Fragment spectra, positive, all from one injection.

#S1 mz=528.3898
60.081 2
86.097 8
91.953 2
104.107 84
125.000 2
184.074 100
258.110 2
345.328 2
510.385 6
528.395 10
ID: By mass alone: 104.107 C5H14NO+, 86.097 C5H12N+. RT = 3.4 min Energy setting: 27.5.

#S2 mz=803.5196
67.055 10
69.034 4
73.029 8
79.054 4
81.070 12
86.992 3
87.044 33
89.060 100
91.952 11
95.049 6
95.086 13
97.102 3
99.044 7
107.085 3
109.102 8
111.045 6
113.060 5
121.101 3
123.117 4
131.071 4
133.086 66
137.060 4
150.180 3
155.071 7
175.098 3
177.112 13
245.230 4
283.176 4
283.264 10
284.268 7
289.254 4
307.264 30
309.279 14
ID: By mass alone: 109.102 C8H13+, 95.086 C7H11+, 89.060 C4H9O2+, 87.044 C4H7O2+, 81.070 C6H9+, 73.029 C3H5O2+, 67.055 C5H7+. The spectrum may be mixed. RT = 3.4 min Energy setting: 27.5.

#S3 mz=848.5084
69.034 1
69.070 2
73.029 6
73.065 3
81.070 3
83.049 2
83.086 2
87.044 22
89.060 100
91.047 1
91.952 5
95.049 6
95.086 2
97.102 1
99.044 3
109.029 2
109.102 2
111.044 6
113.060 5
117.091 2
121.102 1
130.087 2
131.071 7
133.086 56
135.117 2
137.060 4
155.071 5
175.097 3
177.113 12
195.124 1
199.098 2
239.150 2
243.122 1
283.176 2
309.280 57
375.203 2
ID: Reads as multiply charged ion. Another ion of the same compound would help confirm this. Estimated probability 0.90. The spectrum may be mixed. RT = 3.4 min Energy setting: 27.5.

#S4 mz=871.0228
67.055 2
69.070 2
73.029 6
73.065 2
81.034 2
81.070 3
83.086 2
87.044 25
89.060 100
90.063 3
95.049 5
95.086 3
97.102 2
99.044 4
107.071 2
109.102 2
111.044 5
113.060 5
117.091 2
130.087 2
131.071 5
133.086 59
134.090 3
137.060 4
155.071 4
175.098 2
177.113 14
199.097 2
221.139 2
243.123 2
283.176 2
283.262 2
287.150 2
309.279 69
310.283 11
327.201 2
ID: By mass alone: 89.060 C4H9O2+, 87.044 C4H7O2+, 73.029 C3H5O2+. The spectrum may be mixed. RT = 3.4 min Energy setting: 27.5.

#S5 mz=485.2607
53.916 3
53.918 5
86.097 4
91.953 8
146.982 50 C2H5NaO4P+
176.993 4 C3H7NaO5P+
247.239 4
309.281 9 C20H37O2+ (C3H6NaO5P lost)
327.153 3
339.290 25
339.399 3
485.266 100 precursor
ID: Ion C23H43NaO7P+, likely [M+Na]+ of C23H43O7P; structure open. Likely class: Glycerophospholipids. Estimated probability 0.74. RT = 3.4 min Energy setting: 27.5.
Possible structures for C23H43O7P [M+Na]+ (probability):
- CCCCCCCCC=CCCCCCCCC(=O)OCC(O)COP1(=O)OCCO1 (in silico) 0.14
- other 0.86

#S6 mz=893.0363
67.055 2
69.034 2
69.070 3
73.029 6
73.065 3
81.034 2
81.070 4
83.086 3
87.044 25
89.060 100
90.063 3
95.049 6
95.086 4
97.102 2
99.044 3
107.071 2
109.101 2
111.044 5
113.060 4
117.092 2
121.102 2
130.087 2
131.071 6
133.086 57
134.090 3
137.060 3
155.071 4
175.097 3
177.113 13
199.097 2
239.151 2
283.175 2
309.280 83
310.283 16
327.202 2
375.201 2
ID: By mass alone: 89.060 C4H9O2+, 87.044 C4H7O2+, 73.029 C3H5O2+. The spectrum may be mixed. RT = 3.4 min Energy setting: 27.5.

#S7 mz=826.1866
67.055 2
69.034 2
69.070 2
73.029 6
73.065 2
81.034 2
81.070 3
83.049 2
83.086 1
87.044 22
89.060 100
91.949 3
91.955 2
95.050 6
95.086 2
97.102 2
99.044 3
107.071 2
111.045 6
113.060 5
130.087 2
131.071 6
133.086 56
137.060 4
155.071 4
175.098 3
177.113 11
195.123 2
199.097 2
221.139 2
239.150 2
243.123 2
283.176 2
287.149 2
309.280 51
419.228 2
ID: By mass alone: 89.060 C4H9O2+, 87.044 C4H7O2+, 73.029 C3H5O2+. RT = 3.4 min Energy setting: 27.5.

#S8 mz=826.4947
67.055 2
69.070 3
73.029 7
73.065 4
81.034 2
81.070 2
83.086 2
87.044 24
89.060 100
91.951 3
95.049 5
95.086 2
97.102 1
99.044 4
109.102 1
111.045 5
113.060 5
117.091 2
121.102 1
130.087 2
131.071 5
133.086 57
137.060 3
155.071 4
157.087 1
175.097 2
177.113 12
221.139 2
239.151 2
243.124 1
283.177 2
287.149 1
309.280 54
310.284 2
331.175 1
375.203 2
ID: Reads as multiply charged ion. Another ion of the same compound would help confirm this. Estimated probability 0.90. The spectrum may be mixed. RT = 3.4 min Energy setting: 27.5.

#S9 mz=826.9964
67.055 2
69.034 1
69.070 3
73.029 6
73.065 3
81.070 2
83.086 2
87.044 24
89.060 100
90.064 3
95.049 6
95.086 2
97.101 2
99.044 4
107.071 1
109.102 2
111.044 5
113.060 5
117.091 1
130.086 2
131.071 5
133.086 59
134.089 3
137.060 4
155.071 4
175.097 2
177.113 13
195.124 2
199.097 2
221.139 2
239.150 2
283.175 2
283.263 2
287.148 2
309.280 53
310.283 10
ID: By mass alone: 89.060 C4H9O2+, 87.044 C4H7O2+, 73.029 C3H5O2+. The spectrum may be mixed. RT = 3.4 min Energy setting: 27.5.

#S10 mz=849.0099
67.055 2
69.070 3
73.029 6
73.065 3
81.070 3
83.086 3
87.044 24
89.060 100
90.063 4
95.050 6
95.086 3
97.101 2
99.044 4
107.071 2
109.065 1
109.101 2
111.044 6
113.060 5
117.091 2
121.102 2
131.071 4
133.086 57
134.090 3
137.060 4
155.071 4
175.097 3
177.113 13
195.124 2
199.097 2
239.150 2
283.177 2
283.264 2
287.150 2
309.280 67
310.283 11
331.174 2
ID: By mass alone: 89.060 C4H9O2+, 87.044 C4H7O2+, 73.029 C3H5O2+. The spectrum may be mixed. RT = 3.5 min Energy setting: 27.5.

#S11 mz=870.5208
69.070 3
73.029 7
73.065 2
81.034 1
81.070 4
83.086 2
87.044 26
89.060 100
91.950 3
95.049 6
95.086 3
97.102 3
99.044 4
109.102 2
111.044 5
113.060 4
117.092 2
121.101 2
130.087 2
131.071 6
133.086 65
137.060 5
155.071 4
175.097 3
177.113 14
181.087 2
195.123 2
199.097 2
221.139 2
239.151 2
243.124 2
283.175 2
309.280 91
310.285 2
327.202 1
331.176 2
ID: By mass alone: 89.060 C4H9O2+, 87.044 C4H7O2+, 73.029 C3H5O2+. The spectrum may be mixed. RT = 3.5 min Energy setting: 27.5.

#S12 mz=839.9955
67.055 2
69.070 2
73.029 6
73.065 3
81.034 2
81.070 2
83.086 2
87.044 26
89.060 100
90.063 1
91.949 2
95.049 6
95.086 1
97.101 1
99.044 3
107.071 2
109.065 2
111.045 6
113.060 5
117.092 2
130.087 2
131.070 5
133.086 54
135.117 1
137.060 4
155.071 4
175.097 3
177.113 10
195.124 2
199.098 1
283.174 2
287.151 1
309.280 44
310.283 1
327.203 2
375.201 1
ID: By mass alone: 89.060 C4H9O2+, 87.044 C4H7O2+, 73.029 C3H5O2+. The spectrum may be mixed. RT = 3.5 min Energy setting: 27.5.

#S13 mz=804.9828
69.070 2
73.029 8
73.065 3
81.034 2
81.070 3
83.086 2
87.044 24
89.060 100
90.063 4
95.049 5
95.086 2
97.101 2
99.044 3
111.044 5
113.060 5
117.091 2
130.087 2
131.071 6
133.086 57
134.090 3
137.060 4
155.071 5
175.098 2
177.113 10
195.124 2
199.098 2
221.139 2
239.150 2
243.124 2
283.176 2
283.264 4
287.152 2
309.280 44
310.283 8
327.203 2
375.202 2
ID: By mass alone: 89.060 C4H9O2+, 87.044 C4H7O2+, 73.029 C3H5O2+. The spectrum may be mixed. RT = 3.5 min Energy setting: 27.5.

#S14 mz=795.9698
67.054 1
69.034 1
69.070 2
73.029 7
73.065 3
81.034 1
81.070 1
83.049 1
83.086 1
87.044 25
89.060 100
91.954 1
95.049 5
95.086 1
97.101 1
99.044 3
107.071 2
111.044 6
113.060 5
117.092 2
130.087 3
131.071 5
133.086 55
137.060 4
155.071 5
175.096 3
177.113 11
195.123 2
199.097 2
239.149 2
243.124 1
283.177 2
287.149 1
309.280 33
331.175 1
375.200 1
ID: Reads as multiply charged ion. Another ion of the same compound would help confirm this. Estimated probability 0.90. The spectrum may be mixed. RT = 3.5 min Energy setting: 27.5.

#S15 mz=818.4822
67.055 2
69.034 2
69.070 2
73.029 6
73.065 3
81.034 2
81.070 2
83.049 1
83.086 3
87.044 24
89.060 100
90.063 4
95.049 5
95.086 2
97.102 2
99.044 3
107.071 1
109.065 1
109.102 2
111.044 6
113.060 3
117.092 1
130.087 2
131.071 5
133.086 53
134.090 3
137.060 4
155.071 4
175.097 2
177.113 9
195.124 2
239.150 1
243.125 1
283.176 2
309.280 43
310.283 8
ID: By mass alone: 89.060 C4H9O2+, 87.044 C4H7O2+, 73.029 C3H5O2+. The spectrum may be mixed. RT = 3.5 min Energy setting: 27.5.

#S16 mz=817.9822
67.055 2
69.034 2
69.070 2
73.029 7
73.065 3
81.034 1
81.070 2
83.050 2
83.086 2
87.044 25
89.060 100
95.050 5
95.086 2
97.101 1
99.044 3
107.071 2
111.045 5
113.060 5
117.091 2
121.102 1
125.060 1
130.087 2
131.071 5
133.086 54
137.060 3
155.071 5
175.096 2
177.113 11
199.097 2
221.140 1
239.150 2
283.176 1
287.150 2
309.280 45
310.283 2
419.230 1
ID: By mass alone: 89.060 C4H9O2+, 87.044 C4H7O2+, 73.029 C3H5O2+. The spectrum may be mixed. RT = 3.5 min Energy setting: 27.5.

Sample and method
Organism: Mus musculus
Acquired on: Thermo Q Exactive Orbitrap
Study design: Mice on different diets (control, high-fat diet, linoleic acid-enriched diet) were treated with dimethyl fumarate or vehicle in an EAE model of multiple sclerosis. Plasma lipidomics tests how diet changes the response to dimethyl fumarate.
Material: blood plasma
Medium: control diet
Treatment: vehicle
Sample metadata: diet: ctrl; sample source: Plasma
Dataset: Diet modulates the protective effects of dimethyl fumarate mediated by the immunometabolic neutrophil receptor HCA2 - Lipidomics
